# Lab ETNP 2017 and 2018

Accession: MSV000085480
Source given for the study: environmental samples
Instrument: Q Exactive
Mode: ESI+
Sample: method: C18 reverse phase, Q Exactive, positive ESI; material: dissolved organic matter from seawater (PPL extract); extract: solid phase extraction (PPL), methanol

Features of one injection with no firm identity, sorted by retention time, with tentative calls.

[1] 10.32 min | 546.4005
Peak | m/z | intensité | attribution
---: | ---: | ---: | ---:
1 | 85.1014 | 20 | C6H13+
2 | 87.0443 | 10 | C4H7O2+
3 | 89.0599 | 100 | 
4 | 93.0701 | 5 | C7H9+
5 | 105.0700 | 4 | 
6 | 121.0650 | 40 | C8H9O+
7 | 131.0704 | 4 | 
8 | 133.0862 | 69 | 
9 | 135.0805 | 4 | C9H11O+
10 | 147.0808 | 14 | C10H11O+
11 | 149.0966 | 6 | C10H13O+
12 | 163.1117 | 4 | 
13 | 165.0914 | 28 | C10H13O2+
14 | 177.1128 | 19 | 
15 | 209.1176 | 14 | C12H17O3+
16 | 221.1389 | 3 | 
17 | 247.2062 | 25 | C17H27O+
18 | 291.2324 | 34 | C19H31O2+
19 | 315.1821 | 3 | 
20 | 335.2584 | 6 | 
21 | 403.2335 | 16 | C20H35O8+
22 | 529.3744 | 17 | C29H53O8+ (NH3 lost)
Annotation: [M+NH4]+ of C29H52O8; a weak lead is CCCCCCCCCc1ccc(OCCOCCOCCOCCOCCOCCOCCO)cc1 or something close to it. Estimated probability 0.52.
Chance of each structure for C29H52O8 [M+NH4]+: CCCCCCCCCc1ccc(OCCOCCOCCOCCOCCOCCOCCO)cc1, p=0.22; CCCCCCC(C)(C)c1ccc(OCCOCCOCCOCCOCCOCCOCCO)cc1, p=0.18; other, p=0.60

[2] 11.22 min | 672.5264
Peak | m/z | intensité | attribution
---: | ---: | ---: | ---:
1 | 85.1013 | 14 | C6H13+
2 | 87.0443 | 8 | C4H7O2+
3 | 89.0598 | 100 | C4H9O2+
4 | 97.1014 | 5 | C7H13+
5 | 107.0704 | 4 | C4H11O3+
6 | 111.1169 | 3 | 
7 | 117.0911 | 5 | C6H13O2+
8 | 131.0704 | 3 | 
9 | 133.0860 | 56 | C6H13O3+
10 | 177.1123 | 18 | C8H17O4+
11 | 285.2785 | 5 | C18H37O2+
12 | 459.2813 | 4 | C20H43O11+
Annotation: Likely formula C34H70O11 ([M+NH4]+, ion C34H74NO11+). Class: Organooxygen compounds. Estimated probability 0.90.
Chance of each structure for C34H70O11 [M+NH4]+: CCCCCCCCCCCCCCOCCOCCOCCOCCOCCOCCOCCOCCOCCOCCO, p=0.28; CCCCCCCCCCCCC(C)OCCOCCOCCOCCOCCOCCOCCOCCOCCOCCO (in silico), p=0.05; other, p=0.67

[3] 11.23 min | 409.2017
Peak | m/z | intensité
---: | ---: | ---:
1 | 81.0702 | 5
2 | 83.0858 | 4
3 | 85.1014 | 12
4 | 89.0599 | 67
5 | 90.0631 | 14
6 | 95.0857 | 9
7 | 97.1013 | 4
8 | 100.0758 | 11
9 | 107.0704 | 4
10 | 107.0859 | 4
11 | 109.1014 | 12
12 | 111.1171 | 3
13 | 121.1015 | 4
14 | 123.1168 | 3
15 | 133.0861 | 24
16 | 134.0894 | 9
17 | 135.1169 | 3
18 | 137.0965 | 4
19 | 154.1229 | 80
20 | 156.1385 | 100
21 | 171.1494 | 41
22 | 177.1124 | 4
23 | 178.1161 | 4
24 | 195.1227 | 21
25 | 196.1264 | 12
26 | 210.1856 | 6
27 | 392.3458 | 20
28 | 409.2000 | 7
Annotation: Low-mass fragments fit 171.1494 C9H19N2O+, 156.1385 C9H18NO+, 154.1229 C9H16NO+, 133.0861 C6H13O3+, 109.1014 C8H13+, 100.0758 C5H10NO+, 95.0857 C7H11+, 89.0599 C4H9O2+, 85.1014 C6H13+. Commonly read as 133.0861 (polyethylene glycol unit), 89.0599 (polyethylene glycol unit), though other structures fit.

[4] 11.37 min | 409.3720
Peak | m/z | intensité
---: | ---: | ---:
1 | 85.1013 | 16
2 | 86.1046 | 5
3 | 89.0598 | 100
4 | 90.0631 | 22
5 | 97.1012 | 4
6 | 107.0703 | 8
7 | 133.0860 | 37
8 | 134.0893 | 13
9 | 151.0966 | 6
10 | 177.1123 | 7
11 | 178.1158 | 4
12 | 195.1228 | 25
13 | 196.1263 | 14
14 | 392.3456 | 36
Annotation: [M+NH4]+ of C22H46O5; a weak lead is 2-[2-[2-(2-tetradecoxyethoxy)ethoxy]ethoxy]ethanol, CCCCCCCCCCCCCCOCCOCCOCCOCCO or something close to it. What was isolated is the M+1 isotope of that ion. Estimated probability 0.59.

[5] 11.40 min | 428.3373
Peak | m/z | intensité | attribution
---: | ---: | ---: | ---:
1 | 81.0701 | 39 | C6H9+
2 | 83.0858 | 15 | C6H11+
3 | 84.0447 | 38 | C4H6NO+
4 | 85.0286 | 57 | C4H5O2+
5 | 85.1014 | 9 | C6H13+
6 | 95.0856 | 47 | C7H11+
7 | 97.1015 | 16 | C7H13+
8 | 98.0603 | 17 | C5H8NO+
9 | 107.0857 | 11 | C8H11+
10 | 109.1014 | 37 | C8H13+
11 | 111.0442 | 12 | C6H7O2+
12 | 111.1169 | 13 | C8H15+
13 | 116.0707 | 54 | C5H10NO2+
14 | 121.1011 | 11 | 
15 | 123.1169 | 18 | C9H15+
16 | 130.0500 | 58 | C5H8NO3+
17 | 135.1169 | 11 | C10H15+
18 | 140.0706 | 12 | C7H10NO2+
19 | 144.0656 | 25 | C6H10NO3+
20 | 158.0815 | 12 | C7H12NO3+
21 | 162.0763 | 100 | C6H12NO4+
22 | 186.0766 | 12 | C8H12NO4+
23 | 224.2012 | 26 | C14H26NO+
24 | 225.1856 | 14 | C14H25O2+
25 | 253.1801 | 12 | C15H25O3+
26 | 306.2797 | 14 | C20H36NO+
27 | 324.3272 | 11 | C21H42NO+
28 | 325.3297 | 66 | 
Annotation: Likely formula C24H45NO5 ([M+H]+, ion C24H46NO5+). Estimated probability 0.80.
Chance of each structure for C24H45NO5 [M+H]+: 5-methoxy-4-(octadecanoylamino)-5-oxopentanoic acid, CCCCCCCCCCCCCCCCCC(=O)NC(CCC(=O)O)C(=O)OC, p=0.35; 5-methoxy-2-(octadecanoylamino)-5-oxopentanoic acid, CCCCCCCCCCCCCCCCCC(=O)NC(CCC(=O)OC)C(=O)O, p=0.23; 2-(octadecanoylamino)hexanedioic acid, CCCCCCCCCCCCCCCCCC(=O)NC(CCCC(=O)O)C(=O)O (in silico), p=0.03; other, p=0.39

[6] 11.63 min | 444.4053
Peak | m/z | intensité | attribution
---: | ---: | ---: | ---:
1 | 85.1014 | 11 | C6H13+
2 | 89.0599 | 58 | 
3 | 107.0704 | 4 | C4H11O3+
4 | 111.1171 | 3 | 
5 | 133.0861 | 19 | 
6 | 151.0967 | 60 | C6H15O4+
7 | 310.3109 | 100 | C20H40NO+
8 | 311.3144 | 8 | 
9 | 347.3163 | 44 | C20H43O4+ (C6H11N lost)
10 | 368.3524 | 5 | C23H46NO2+ (C3H8O2 lost)
Annotation: Tentative composition C26H54NO4+. Estimated probability 0.85.
Chance of each structure for C26H53NO4 [M+H]+: N-[2-[2-(2-hydroxypropoxy)propoxy]ethyl]octadecanamide, CCCCCCCCCCCCCCCCCC(=O)NCCOCC(C)OCC(C)O, p=0.13; CC(C)CCCCCCCCCCCCCCC(=O)NCCOCC(C)OCC(C)O, p=0.04; other, p=0.83

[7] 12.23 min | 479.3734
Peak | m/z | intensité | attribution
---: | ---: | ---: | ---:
1 | 111.0444 | 3 | 
2 | 153.0544 | 7 | C8H9O3+
3 | 181.0496 | 8 | C9H9O4+
4 | 191.1066 | 8 | C12H15O2+
5 | 209.1175 | 100 | C12H17O3+
6 | 219.1021 | 4 | 
7 | 237.1125 | 86 | C13H17O4+
8 | 293.1757 | 9 | C17H25O4+
9 | 399.3084 | 34 | 
10 | 423.3105 | 4 | 
Annotation: Likely formula C29H50O5 ([M+H]+, ion C29H51O5+). Estimated probability 0.86.

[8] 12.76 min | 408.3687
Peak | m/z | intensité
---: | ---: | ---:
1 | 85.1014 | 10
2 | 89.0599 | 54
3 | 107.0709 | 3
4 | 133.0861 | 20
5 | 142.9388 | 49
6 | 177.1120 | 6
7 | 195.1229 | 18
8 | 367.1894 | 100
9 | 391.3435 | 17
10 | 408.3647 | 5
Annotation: Likely formula C22H46O5 ([M+NH4]+, ion C22H50NO5+). Some main peaks are unassigned, so the spectrum may be mixed.

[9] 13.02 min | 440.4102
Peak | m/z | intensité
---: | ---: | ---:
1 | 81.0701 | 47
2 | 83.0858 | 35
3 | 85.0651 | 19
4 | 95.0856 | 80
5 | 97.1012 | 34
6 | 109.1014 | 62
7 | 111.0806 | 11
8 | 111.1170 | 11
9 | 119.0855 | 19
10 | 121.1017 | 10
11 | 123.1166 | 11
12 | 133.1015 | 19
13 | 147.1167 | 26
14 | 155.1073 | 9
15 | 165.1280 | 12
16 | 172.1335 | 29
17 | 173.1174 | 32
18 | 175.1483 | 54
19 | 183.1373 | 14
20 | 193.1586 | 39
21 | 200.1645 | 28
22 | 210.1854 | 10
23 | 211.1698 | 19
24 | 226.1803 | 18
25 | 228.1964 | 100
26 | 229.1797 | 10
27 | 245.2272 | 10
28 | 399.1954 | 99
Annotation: Low-mass fragments fit 173.1174 C9H17O3+, 172.1335 C9H18NO2+, 165.1280 C11H17O+, 155.1073 C9H15O2+, 147.1167 C11H15+, 133.1015 C10H13+, 123.1166 C9H15+, 119.0855 C9H11+, 111.1170 C8H15+, 111.0806 C7H11O+, 109.1014 C8H13+, 97.1012 C7H13+, 95.0856 C7H11+, 85.0651 C5H9O+, 83.0858 C6H11+, 81.0701 C6H9+.
